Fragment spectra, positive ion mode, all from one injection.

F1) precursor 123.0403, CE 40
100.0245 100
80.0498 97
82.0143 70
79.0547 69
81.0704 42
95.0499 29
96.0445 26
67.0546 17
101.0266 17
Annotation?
Reads as magnesium adduct ion (MgC4H7N2O+). tR 6 s.

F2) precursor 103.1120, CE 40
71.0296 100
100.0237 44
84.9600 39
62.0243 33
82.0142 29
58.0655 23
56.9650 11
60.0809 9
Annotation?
Ion formula probably C6H15O+. Another ion of the same compound would help confirm this. Some main peaks are unassigned, so the spectrum may be mixed. tR 6 s.

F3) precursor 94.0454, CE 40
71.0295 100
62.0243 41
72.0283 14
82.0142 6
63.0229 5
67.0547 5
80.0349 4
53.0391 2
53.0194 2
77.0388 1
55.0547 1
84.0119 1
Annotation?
Unknown. tR 6 s.

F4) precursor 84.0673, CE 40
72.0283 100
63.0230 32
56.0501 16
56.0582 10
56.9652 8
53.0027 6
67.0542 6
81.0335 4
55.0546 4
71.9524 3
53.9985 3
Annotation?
Unassigned. The spectrum may be mixed. tR 5 s.

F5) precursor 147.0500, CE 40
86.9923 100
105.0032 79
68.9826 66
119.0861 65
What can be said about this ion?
Reads as magnesium adduct ion (MgC4H11O4+). This scan alone may not settle the call. tR 6 s.

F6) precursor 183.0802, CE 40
105.0335 100 C7H5O+ (loss of C6H6)
113.9637 44
183.0798 22 C13H11O+ (precursor)
141.9585 14
97.9689 10
56.9427 10
72.9377 6
159.9690 6
106.0369 6
77.0384 6 C6H5+ (loss of C7H6O)
131.9741 5
95.0489 5 C6H7O+ (loss of C7H4)
53.0392 2
74.9531 2
141.9807 1
114.9646 1
90.9475 1
165.0952 1
Which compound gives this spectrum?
Tentatively Benzophenone, O=C(c1ccccc1)c1ccccc1 or a related isomer (C13H10O, [M+H]+). Likely class: Benzene and substituted derivatives. The spectrum may be mixed. tR 6 s.
Structure candidates for C13H10O [M+H]+, most likely first: 0.48 Benzophenone, O=C(c1ccccc1)c1ccccc1 | 0.52 not listed

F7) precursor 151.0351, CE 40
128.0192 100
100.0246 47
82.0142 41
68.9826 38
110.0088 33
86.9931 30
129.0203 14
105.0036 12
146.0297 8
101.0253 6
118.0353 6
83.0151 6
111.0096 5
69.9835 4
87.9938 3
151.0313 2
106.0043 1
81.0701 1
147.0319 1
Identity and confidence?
Reads as magnesium adduct ion (MgC5H7N2O2+). tR 6 s.

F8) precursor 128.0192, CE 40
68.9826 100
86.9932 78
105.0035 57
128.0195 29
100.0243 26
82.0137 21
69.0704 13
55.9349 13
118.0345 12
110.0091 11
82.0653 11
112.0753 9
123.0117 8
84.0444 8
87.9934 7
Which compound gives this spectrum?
Reads as magnesium adduct ion (MgC3H6NO3+). tR 6 s.

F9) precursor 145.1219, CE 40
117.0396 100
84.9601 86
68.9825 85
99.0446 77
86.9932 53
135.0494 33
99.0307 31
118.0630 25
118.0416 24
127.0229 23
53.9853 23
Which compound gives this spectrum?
C8H17O2+; most likely C8H16O2 as [M+H]+. No structure assigned. Some main peaks are unassigned, so the spectrum may be mixed. The spectrum may be mixed. tR 5 s.

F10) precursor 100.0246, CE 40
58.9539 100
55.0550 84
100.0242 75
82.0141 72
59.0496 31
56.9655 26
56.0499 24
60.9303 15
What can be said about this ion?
Neutral losses: H2O to 82.0141. tR 6 s.

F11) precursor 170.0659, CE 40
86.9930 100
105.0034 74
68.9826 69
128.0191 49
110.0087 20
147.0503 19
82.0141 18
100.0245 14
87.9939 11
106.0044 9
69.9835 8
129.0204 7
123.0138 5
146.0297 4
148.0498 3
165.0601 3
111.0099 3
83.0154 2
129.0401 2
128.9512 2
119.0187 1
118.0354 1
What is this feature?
Reads as magnesium adduct ion (MgC6H12NO3+). tR 6 s.

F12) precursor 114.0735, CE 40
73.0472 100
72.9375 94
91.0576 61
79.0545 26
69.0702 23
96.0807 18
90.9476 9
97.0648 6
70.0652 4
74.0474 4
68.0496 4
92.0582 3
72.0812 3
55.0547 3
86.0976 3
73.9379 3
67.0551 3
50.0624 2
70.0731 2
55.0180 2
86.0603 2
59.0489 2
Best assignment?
Unassigned. tR 6 s.

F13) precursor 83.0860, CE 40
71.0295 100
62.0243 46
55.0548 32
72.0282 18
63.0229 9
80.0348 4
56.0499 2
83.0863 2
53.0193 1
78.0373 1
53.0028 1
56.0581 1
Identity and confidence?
Neutral losses: C2H4 to 55.0548. By mass alone: 55.0548 C4H7+. The spectrum may be mixed. tR 6 s.

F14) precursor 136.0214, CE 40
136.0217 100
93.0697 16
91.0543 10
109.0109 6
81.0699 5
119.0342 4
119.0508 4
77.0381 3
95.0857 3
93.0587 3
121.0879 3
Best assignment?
Ion formula probably C7H6NS+. This spectrum alone may not be enough to confirm it. tR 6 s.

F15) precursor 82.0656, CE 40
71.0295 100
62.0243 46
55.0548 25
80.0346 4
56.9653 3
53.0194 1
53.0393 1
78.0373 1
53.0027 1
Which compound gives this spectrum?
By mass alone: 55.0548 C4H7+. The spectrum may be mixed. tR 6 s.

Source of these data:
Source: Homo sapiens
Mass spectrometer: Thermo Q Exactive HF-X Orbitrap
Genotype: non-targeting control shRNA
Method: positive ion mode
Strain: SNU-668 Erastin-resistant
Material: gastric cancer cells
Run details: chromatography: Reversed phase; ACQUITY UPLC HSS T3 (100 x 2.1 mm, 1.8 µm); treatment: Control
Title: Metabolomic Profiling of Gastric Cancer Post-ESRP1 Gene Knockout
